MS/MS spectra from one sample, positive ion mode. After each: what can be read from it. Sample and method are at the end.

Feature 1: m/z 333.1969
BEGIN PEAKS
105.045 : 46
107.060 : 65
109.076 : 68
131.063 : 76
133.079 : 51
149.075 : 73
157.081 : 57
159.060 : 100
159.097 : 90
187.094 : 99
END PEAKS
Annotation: Low-mass fragments fit 109.076 C6H9N2+, 107.060 C6H7N2+, 105.045 C6H5N2+. tR 0.5 min.

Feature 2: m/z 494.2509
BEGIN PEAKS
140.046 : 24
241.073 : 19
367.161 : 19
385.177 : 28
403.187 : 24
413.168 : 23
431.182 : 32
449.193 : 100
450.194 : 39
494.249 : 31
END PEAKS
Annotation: Mass differences fit C2H7N to 449.193, C3H9NO2 to 403.187. tR 1.1 min.

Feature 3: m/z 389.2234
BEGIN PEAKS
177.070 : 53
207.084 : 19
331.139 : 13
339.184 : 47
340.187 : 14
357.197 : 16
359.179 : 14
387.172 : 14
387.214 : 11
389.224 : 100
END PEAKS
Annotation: Tentative composition C25H29N2O2+. tR 1.9 min.

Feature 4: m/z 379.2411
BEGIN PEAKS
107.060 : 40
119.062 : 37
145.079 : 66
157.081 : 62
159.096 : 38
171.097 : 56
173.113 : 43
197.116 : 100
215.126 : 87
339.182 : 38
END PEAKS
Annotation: Low-mass fragments fit 107.060 C6H7N2+. tR 2.1 min.

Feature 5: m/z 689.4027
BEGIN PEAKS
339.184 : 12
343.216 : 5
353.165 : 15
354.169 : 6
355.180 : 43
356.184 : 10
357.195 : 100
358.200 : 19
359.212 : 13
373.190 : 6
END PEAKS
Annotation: Candidate ion formulas, none certain: C37H57N2O10+ (score 0.14, explains 92%). tR 2.9 min.

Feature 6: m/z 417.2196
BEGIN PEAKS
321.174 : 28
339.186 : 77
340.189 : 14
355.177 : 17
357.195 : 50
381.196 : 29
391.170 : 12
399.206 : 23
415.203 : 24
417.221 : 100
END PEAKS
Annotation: Candidate ion formulas, none certain: C26H29N2O3+ (score 0.13, explains 50%). tR 3.1 min.

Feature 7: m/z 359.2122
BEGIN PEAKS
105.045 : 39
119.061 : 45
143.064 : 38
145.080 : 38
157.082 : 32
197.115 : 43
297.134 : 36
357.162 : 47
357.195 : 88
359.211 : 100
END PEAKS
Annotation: Low-mass fragments fit 119.061 C7H7N2+, 105.045 C6H5N2+. tR 3.4 min.

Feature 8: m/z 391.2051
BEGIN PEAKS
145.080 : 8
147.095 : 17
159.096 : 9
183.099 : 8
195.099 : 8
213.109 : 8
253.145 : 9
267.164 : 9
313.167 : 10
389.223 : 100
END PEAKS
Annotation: Not annotated. tR 3.5 min.

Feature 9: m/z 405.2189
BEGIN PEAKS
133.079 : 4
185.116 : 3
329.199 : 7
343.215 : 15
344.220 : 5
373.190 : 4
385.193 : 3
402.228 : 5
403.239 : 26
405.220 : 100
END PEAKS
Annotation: Not annotated. tR 4.0 min.

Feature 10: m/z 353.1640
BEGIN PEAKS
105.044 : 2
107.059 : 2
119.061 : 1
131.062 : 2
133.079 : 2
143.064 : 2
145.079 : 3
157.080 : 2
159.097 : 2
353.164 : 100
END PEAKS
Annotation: Low-mass fragments fit 105.044 C6H5N2+. tR 4.2 min.

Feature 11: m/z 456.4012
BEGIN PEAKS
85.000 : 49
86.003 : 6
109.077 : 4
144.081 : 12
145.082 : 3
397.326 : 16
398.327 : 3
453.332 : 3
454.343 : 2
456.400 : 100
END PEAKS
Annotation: Mass differences fit C3H9N to 397.326. Low-mass fragments fit 144.081 C10H10N+. tR 7.6 min.

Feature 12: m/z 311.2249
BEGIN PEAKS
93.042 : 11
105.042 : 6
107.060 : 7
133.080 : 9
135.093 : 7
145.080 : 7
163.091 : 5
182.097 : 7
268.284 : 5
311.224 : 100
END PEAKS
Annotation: Low-mass fragments fit 107.060 C6H7N2+. tR 7.6 min.

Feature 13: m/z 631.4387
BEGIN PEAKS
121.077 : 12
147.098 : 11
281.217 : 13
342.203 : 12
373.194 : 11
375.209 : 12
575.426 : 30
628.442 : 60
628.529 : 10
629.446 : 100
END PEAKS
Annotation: No confident match or formula. tR 9.1 min.

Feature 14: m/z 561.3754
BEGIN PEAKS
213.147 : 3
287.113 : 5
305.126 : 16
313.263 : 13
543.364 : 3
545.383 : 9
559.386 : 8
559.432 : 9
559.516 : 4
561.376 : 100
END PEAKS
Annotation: Mass differences fit H2O to 543.364. tR 9.2 min.

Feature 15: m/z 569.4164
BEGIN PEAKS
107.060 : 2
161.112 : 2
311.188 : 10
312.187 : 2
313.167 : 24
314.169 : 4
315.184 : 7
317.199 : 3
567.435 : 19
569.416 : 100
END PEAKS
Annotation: Low-mass fragments fit 107.060 C6H7N2+. tR 10.3 min.

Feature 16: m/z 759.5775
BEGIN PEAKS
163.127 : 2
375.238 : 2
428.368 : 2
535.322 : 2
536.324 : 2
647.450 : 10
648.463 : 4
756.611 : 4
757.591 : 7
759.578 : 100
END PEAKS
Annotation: No annotation. tR 12.0 min.

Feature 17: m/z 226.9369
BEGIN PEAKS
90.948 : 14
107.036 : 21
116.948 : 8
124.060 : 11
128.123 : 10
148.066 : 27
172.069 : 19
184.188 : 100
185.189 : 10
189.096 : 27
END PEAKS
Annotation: Likely inorganic or metal-containing ion. A better scan would help confirm this. tR 12.2 min.

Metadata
Source: Sarcophyton glaucum
Instrument: maXis
Study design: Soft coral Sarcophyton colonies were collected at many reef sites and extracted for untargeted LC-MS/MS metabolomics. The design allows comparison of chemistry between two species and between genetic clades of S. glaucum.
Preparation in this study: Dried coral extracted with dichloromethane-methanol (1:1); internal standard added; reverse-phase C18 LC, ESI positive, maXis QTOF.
Method: C18 reverse phase, ESI positive, maXis
Extract: dichloromethane-methanol (1:1)
Genotype: clade F
Material: soft coral tissue, dried
Latitude and longitude as deposited: 7.18 N, 134.36 E
Study: Sarcophyton coral samples from Palau
Tags: coral
